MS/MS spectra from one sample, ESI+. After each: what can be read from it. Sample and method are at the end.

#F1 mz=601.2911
vs [50-100%]: m/z 601.2917 [C22H42N8NaO10+ precursor]; 328.1958
s [15-50%]: m/z 356.1905; 487.2126 [C17H32N6NaO9+ (C5H10N2O lost)]; 459.2182 [C16H32N6NaO8+ (C6H10N2O2 lost)]; 124.9222; 527.2906 [C20H40N8NaO7+ (C2H2O3 lost)]; 509.2795
m [4-15%]: m/z 312.2008; 241.1633 [C9H22N4NaO2+]; 260.8977; 242.9250; 240.0959 [C8H15N3NaO4+]; 298.1861; 583.2828 [C22H40N8NaO9+ (H2O lost)]; 244.9228; 513.1914 [C18H30N6NaO10+ (C4H12N2 lost)]; 310.1852; 122.9245; 174.9379; 309.1172
w [0-4%]: m/z 225.1686 [C9H22N4NaO+]
Call: Ion C22H42N8NaO10+, likely [M+Na]+ of C22H42N8O10; structure open. Another ion of the same compound would help confirm this. Confidence 0.88. Retention 0.7 min.

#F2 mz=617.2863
vs [50-100%]: m/z 617.2869 [C23H45N4O15+ precursor]; 328.1957
s [15-50%]: m/z 356.1906; 487.2123 [C18H35N2O13+ (C5H10N2O2 lost)]; 459.2177 [C17H35N2O12+ (C6H10N2O3 lost)]; 543.2860 [C21H43N4O12+ (C2H2O3 lost)]; 241.1633
m [4-15%]: m/z 240.0955; 529.1862 [C19H33N2O15+ (C4H12N2 lost)]; 310.1848; 525.2761 [C21H41N4O11+ (C2H4O4 lost)]; 90.9762; 298.1856 [C12H28NO7+]; 371.1185 [C13H23O12+]; 599.2776 [C23H43N4O14+ (H2O lost)]; 297.1176 [C11H21O9+]; 481.1986 [C14H33N4O14+ (C9H12O lost)]
w [0-4%]: m/z 413.2140 [C16H33N2O10+]; 385.2178 [C15H33N2O9+]
Call: Tentative composition C23H45N4O15+. A better scan would help confirm this. Confidence 0.58. Retention 0.7 min.
Structure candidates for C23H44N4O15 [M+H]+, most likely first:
10% 6'''-Hydroxyparmomomycin, NC1CC(N)C(OC2OC(CO)C(O)C(O)C2N)C(OC2OC(CO)C(OC3OC(CO)C(O)C(O)C3N)C2O)C1O
90% other

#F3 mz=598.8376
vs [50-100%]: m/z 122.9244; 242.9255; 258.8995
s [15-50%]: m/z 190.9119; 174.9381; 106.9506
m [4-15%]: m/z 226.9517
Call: Reads as inorganic or metal-containing ion. Confidence 0.80. Retention 0.8 min.

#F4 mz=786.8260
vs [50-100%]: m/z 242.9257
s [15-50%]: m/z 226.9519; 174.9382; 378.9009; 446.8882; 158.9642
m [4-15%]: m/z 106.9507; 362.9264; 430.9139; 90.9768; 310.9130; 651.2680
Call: Reads as salt cluster ion (C11H7O18F6Na9K+). Confidence 0.91. Retention 0.8 min.

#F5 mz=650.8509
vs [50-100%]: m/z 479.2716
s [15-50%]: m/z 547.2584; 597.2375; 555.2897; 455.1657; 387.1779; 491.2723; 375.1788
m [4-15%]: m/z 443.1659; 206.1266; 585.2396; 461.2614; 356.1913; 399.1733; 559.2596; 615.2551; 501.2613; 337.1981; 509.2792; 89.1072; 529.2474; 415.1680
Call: Reads as inorganic or metal-containing ion. A better scan would help confirm this. Confidence 0.78. Retention 0.8 min.

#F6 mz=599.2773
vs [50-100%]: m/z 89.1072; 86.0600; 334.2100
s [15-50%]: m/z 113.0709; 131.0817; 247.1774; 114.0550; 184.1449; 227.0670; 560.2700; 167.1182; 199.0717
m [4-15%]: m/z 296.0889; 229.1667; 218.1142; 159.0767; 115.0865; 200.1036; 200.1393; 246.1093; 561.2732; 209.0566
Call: Ranked ion formulas (unconfirmed): C23H43N4O14+ (96% of fragment height). Fragments with one fitting formula: 167.1182 C9H15N2O+, 159.0767 C6H11N2O3+, 131.0817 C5H11N2O2+, 115.0865 C5H11N2O+, 114.0550 C5H8NO2+, 113.0709 C5H9N2O+, 89.1072 C4H13N2+, 86.0600 C4H8NO+. Retention 0.8 min.

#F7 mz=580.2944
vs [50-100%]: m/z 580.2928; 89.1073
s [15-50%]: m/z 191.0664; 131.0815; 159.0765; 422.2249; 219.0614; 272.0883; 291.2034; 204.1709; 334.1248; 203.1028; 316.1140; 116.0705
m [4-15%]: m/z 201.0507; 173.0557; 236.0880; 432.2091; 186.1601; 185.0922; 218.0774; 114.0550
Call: Fragments with one fitting formula: 173.0557 C6H9N2O4+, 159.0765 C6H11N2O3+, 131.0815 C5H11N2O2+, 116.0705 C5H10NO2+, 114.0550 C5H8NO2+, 89.1073 C4H13N2+. Retention 0.8 min.

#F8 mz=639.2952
vs [50-100%]: m/z 88.0753 [C4H10NO+]; 105.1019 [C4H13N2O+]; 639.2943 [C23H43N8O13+ precursor]; 131.0811 [C5H11N2O2+]
s [15-50%]: m/z 481.2255 [C17H33N6O10+ (C6H10N2O3 lost)]; 159.0762 [C6H11N2O3+]; 86.0597 [C4H8NO+]; 113.0705 [C5H9N2O+]; 272.0882 [C10H14N3O6+]; 359.1198; 263.1715 [C10H23N4O4+]; 377.1308 [C13H21N4O9+]; 191.0662 [C6H11N2O5+]; 350.2035 [C13H28N5O6+]
m [4-15%]: m/z 115.0862 [C5H11N2O+]; 114.0545 [C5H8NO2+]; 219.0609 [C7H11N2O6+]; 201.0504 [C7H9N2O5+]; 621.2831 [C23H41N8O12+ (H2O lost)]; 218.1137 [C8H16N3O4+]; 245.1608 [C10H21N4O3+]; 535.1995 [C19H31N6O12+ (C4H12N2O lost)]
Call: [M+H]+ of C23H42N8O13; a weak lead is NCCCCNC(=O)C(CCCN(O)C=O)NC(=O)C(CO)NC(=O)C(NC(=O)C(CCCN(O)O)NC=O)C(O)C(=O)O or something close to it. Confidence 0.51. Retention 0.8 min.

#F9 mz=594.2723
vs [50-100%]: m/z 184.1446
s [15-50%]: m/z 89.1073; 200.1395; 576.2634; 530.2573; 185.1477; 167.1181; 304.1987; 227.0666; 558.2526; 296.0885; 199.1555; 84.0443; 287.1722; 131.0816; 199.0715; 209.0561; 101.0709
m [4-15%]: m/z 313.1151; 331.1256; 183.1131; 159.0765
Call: Fragments with one fitting formula: 167.1181 C9H15N2O+, 159.0765 C6H11N2O3+, 131.0816 C5H11N2O2+, 101.0709 C4H9N2O+, 89.1073 C4H13N2+, 84.0443 C4H6NO+. Often a marker: 84.0443 (glutamate or glutamine fragment); isomers are possible. Retention 0.9 min.

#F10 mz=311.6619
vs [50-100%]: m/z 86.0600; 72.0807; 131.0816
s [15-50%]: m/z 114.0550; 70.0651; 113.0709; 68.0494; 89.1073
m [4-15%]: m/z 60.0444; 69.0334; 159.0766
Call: Fragments with one fitting formula: 89.1073 C4H13N2+, 86.0600 C4H8NO+, 72.0807 C4H10N+, 70.0651 C4H8N+, 69.0334 C4H5O+, 68.0494 C4H6N+, 60.0444 C2H6NO+. Often a marker: 70.0651 (proline immonium); isomers are possible. Retention 0.9 min.

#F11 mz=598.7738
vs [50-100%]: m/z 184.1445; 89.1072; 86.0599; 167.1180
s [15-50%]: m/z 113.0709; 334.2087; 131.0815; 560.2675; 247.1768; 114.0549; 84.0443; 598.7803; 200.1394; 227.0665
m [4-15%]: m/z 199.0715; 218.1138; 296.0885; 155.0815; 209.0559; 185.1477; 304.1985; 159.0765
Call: Fragments with one fitting formula: 167.1180 C9H15N2O+, 159.0765 C6H11N2O3+, 155.0815 C7H11N2O2+, 131.0815 C5H11N2O2+, 114.0549 C5H8NO2+, 113.0709 C5H9N2O+, 89.1072 C4H13N2+, 86.0599 C4H8NO+, 84.0443 C4H6NO+. Often a marker: 84.0443 (glutamate or glutamine fragment); isomers are possible. Retention 0.9 min.

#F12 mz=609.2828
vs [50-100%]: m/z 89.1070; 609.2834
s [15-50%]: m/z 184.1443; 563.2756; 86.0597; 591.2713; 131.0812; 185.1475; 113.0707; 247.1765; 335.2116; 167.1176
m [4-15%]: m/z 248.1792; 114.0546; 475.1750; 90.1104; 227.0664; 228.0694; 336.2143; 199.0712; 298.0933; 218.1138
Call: Precursor loses H2O to 591.2713, CH2O2 to 563.2756. Fragments with one fitting formula: 167.1176 C9H15N2O+, 131.0812 C5H11N2O2+, 114.0546 C5H8NO2+, 113.0707 C5H9N2O+, 89.1070 C4H13N2+, 86.0597 C4H8NO+. Retention 0.9 min.

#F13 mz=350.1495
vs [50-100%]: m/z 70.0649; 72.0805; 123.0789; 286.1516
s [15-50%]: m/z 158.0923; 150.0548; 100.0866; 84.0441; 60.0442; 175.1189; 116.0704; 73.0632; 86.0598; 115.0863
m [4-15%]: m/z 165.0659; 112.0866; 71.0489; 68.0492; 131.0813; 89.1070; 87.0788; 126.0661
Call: Ranked ion formulas (unconfirmed): C12H24N5O5S+ (100% of fragment height). Fragments with one fitting formula: 158.0923 C6H12N3O2+, 131.0813 C5H11N2O2+, 126.0661 C5H8N3O+, 116.0704 C5H10NO2+, 115.0863 C5H11N2O+, 112.0866 C5H10N3+, 100.0866 C4H10N3+, 89.1070 C4H13N2+, 86.0598 C4H8NO+, 84.0441 C4H6NO+, 72.0805 C4H10N+, 71.0489 C4H7O+, 70.0649 C4H8N+, 68.0492 C4H6N+, 60.0442 C2H6NO+. Often a marker: 84.0441 (glutamate or glutamine fragment), 70.0649 (proline immonium); isomers are possible. Retention 0.9 min.

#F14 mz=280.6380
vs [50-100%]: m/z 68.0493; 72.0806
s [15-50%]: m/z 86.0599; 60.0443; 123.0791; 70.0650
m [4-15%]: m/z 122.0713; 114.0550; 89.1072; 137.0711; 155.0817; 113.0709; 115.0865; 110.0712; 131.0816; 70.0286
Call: Fragments with one fitting formula: 72.0806 C4H10N+, 70.0650 C4H8N+, 68.0493 C4H6N+, 60.0443 C2H6NO+. Often a marker: 70.0650 (proline immonium); isomers are possible. Retention 0.9 min.

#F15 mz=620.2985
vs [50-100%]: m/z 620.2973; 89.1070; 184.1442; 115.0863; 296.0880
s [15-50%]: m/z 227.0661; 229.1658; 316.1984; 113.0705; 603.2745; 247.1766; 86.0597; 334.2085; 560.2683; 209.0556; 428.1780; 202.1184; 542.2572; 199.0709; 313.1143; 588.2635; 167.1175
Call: Fragments with one fitting formula: 115.0863 C5H11N2O+, 113.0705 C5H9N2O+, 89.1070 C4H13N2+, 86.0597 C4H8NO+. Retention 0.9 min.

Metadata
Sample origin: Burkholderia
Acquired on: Orbitrap ID-X
Extract: XAD resin
Genotype: empty vector control
Method: Orbitrap ID-X LC-MS/MS
Study: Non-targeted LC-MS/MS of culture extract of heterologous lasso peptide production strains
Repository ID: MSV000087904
